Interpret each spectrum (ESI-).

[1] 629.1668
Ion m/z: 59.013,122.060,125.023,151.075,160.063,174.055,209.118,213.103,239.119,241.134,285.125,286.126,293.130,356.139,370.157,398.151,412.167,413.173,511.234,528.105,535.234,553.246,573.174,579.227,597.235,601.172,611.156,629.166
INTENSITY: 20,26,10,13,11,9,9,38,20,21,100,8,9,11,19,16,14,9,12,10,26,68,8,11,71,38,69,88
Mass differences fit H2O to 611.156, CO to 601.172. Small ions: 160.063 C7H6N5-. Formula: undetermined. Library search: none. CE 27.5.

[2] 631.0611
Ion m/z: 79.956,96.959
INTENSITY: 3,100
Likely inorganic or metal-containing ion. (p = 0.80). CE 27.5.

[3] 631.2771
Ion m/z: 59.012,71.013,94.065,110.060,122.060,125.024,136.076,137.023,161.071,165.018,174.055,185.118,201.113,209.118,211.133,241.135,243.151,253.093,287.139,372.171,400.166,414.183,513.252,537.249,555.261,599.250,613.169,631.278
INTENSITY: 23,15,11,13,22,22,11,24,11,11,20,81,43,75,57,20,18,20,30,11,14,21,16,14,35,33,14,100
ion: -,-,-,C4H6N4-•,C5H6N4-•,-,C6H8N4-•,C5H3N3O2-•,-,-,-,C10H17O3-,C10H17O4-,C12H17O3-,C12H19O3-,C15H17N2O-,C15H19N2O-,C9H17O8-,C16H19N2O3-,C23H22N3O2-,C24H22N3O3-,C25H24N3O3-,-,C31H37O8-,C32H35N4O5-,C33H35N4O7-,-,C34H39N4O8- precursor
Tentative composition C34H39N4O8-. (p = 0.59). CE 27.5.

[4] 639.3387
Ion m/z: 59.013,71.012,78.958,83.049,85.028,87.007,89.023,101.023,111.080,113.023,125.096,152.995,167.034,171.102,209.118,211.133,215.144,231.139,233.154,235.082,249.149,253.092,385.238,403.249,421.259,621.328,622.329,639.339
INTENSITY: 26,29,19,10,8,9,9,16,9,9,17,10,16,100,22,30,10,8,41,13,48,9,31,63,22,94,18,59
ion: -,-,-,-,-,-,-,-,-,-,-,-,-,C9H15O3-,C12H17O3-,C12H19O3-,C15H19O-,C15H19O2-,C15H21O2-,C9H15O7-,C15H21O3-,-,C24H33O4-,C24H35O5-,C24H37O6-,C33H49O11-,-,C33H51O12- precursor
Tentative composition C33H51O12-. (p = 0.63). CE 27.5.

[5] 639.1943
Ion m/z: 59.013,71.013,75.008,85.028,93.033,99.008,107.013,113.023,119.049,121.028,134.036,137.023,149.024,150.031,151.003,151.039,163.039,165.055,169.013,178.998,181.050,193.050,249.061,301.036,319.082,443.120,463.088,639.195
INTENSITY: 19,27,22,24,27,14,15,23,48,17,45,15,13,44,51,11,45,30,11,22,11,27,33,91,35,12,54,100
Small ions: 150.031 C6H4N3O2-. Ranked ion formulas (unconfirmed): C30H31N4O12- (score 0.08, explains 95%). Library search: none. CE 27.5.

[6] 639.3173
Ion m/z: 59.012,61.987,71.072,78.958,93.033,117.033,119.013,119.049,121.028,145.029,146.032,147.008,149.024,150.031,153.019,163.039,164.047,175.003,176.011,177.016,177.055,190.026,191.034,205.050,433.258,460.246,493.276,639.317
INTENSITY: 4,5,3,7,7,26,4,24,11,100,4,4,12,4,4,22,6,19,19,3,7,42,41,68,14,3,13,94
ion: -,-,-,-,-,-,-,-,-,C9H5O2-,-,-,C8H5O3-,-,-,C9H7O3-,-,-,-,-,-,C10H6O4-•,C10H7O4-,C11H9O4-,-,-,C34H37O3-,C36H47O10- precursor
Ion C36H47O10-, likely [M-H]- of C36H48O10; structure open. (p = 0.80). CE 27.5.

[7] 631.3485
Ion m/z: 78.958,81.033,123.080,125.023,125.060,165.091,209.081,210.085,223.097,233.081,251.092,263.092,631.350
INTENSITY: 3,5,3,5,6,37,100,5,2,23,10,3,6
ion: -,-,-,-,-,C10H13O2-,C11H13O4-,-,-,C13H13O4-,C13H15O5-,-,C35H51O10- precursor
Tentative composition C35H51O10-. (p = 0.79). CE 27.5.

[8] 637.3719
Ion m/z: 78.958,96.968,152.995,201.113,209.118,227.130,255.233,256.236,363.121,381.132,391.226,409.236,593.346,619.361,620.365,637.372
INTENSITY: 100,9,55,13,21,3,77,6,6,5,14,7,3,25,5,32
Composition C31H58O11P-; not identified further. CE 27.5.

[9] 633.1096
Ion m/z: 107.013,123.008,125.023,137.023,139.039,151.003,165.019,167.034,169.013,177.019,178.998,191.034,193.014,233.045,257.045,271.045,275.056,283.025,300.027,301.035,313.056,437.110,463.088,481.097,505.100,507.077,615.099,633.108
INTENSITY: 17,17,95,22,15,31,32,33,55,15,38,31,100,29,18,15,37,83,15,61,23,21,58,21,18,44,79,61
ion: -,-,-,-,-,-,C8H5O4-,-,-,C9H5O4-,-,-,C9H5O5-,C12H9O5-,C14H9O5-,C11H11O8-,C14H11O6-,-,C15H8O7-•,C15H9O7-,C13H13O9-,C20H21O11-,C21H19O12-,-,C23H21O13-,C22H19O14-,C28H23O16-,C28H25O17- precursor
Tentatively O=C(OCC1OC(OC2C(=O)c3c(O)cc(O)cc3OC2c2cc(O)c(O)c(O)c2)C(O)C(O)C1O)c1cc(O)c(O)c(O)c1 or a related isomer (C28H26O17, [M-H]-). (p = 0.51). CE 27.5.
Structure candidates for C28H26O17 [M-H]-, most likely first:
- O=C(OCC1OC(OC2C(=O)c3c(O)cc(O)cc3OC2c2cc(O)c(O)c(O)c2)C(O)C(O)C1O)c1cc(O)c(O)c(O)c1 (15%)
- O=C(OC1C(OC2C(=O)c3c(O)cc(O)cc3OC2c2cc(O)c(O)c(O)c2)OC(CO)C(O)C1O)c1cc(O)c(O)c(O)c1 (5%)
- something else (80%)

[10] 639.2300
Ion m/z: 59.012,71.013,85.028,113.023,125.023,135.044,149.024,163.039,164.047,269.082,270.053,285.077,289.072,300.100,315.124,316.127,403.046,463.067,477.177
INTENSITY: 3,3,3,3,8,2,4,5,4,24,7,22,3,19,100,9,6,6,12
ion: -,-,-,-,C6H5O3-,-,C8H5O3-,C9H7O3-,-,C16H13O4-,-,C16H13O5-,-,C17H16O5-•,C18H19O5-,-,-,-,C24H29O10-
Ion C30H39O15-, likely [M-H]- of C30H40O15; structure open. (p = 0.79). CE 27.5.

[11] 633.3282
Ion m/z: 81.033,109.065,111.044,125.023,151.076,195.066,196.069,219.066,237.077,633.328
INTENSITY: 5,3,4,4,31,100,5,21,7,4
ion: -,-,-,-,C9H11O2-,C10H11O4-,-,C12H11O4-,C12H13O5-,C34H49O11- precursor
Tentative composition C34H49O11-. (p = 0.79). CE 27.5.

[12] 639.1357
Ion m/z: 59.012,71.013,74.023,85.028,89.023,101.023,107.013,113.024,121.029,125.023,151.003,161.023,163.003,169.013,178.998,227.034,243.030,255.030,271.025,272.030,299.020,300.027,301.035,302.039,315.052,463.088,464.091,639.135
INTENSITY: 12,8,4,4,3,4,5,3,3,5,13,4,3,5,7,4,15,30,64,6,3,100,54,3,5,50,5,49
ion: -,-,-,-,-,-,-,-,-,-,-,-,-,-,-,C13H7O4-,C13H7O5-,-,-,-,-,C15H8O7-•,C15H9O7-,-,-,C21H19O12-,-,C31H27O15- precursor
Tentatively Quercetin-3-O-(6"-feruloyl)-.beta.-galactopyranoside, COc1cc(C=CC(=O)OCC2OC(Oc3c(-c4ccc(O)c(O)c4)oc4cc(O)cc(O)c4c3=O)C(O)C(O)C2O)ccc1O or a related isomer (C31H28O15, [M-H]-). (p = 0.52). CE 27.5.
Structure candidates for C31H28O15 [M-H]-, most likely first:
- Quercetin-3-O-(6"-feruloyl)-.beta.-galactopyranoside, COc1cc(C=CC(=O)OCC2OC(Oc3c(-c4ccc(O)c(O)c4)oc4cc(O)cc(O)c4c3=O)C(O)C(O)C2O)ccc1O (38%)
- COc1ccc(C=CC(=O)OCC2OC(Oc3c(-c4ccc(O)c(O)c4)oc4cc(O)cc(O)c4c3=O)C(O)C(O)C2O)cc1O (in silico) (3%)
- something else (59%)

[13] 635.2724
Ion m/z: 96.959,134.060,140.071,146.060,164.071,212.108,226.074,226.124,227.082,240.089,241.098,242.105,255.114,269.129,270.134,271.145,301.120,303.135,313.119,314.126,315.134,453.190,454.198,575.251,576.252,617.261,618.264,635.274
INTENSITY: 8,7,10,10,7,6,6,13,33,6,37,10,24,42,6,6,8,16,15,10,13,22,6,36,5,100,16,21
ion: -,-,-,-,C9H10NO2-,C14H14NO-,-,C15H16NO-,C13H11N2O2-,-,C14H13N2O2-,-,C15H15N2O2-,C16H17N2O2-,-,C16H19N2O2-,C16H17N2O4-,C16H19N2O4-,C17H17N2O4-,-,-,C24H27N3O6-•,C24H28N3O6-,C31H35N4O7-,-,C33H37N4O8-,-,C33H39N4O9- precursor
Tentative composition C33H39N4O9-. (p = 0.77). CE 27.5.

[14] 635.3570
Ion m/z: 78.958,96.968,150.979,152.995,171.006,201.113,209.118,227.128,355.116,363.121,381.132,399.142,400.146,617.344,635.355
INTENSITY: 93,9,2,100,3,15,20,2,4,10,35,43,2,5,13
Composition C31H56O11P-; not identified further. CE 27.5.

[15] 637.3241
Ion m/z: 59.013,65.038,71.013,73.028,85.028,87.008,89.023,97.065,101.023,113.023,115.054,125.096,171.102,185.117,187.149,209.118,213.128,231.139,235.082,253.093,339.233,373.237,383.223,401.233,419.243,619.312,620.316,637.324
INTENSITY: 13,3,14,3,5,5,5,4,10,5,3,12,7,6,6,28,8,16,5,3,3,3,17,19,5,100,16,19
ion: -,-,-,-,-,-,-,-,-,-,-,-,C9H15O3-,C10H17O3-,C14H19-,C12H17O3-,C15H17O-,C15H19O2-,C9H15O7-,-,-,-,C24H31O4-,C24H33O5-,C24H35O6-,C33H47O11-,-,C33H49O12- precursor
Tentative composition C33H49O12-. (p = 0.56). CE 27.5.

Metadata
Study organism: Indigofera bungeana
Acquired on: Q Exactive
Dataset: Reference metabolome of Indigofera bungeana, several tissues, redundant spectra removed
